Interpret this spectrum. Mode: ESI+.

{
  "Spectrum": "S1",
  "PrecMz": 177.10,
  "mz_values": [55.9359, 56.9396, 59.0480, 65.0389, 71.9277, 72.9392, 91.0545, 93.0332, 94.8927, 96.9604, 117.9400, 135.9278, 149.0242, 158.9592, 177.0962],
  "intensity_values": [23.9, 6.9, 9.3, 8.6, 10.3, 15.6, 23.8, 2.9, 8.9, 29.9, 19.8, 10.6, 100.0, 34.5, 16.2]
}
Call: Reads as inorganic or metal-containing ion. This scan alone may not settle the call. Estimated probability 0.78. Retention time: 6.4 min.

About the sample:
Sample origin: Mus musculus
Mass spectrometer: ABI Sciex 5600 TripleTOF
Treatment: none (chow diet)
Material: serum
Genotype: wild type
Sample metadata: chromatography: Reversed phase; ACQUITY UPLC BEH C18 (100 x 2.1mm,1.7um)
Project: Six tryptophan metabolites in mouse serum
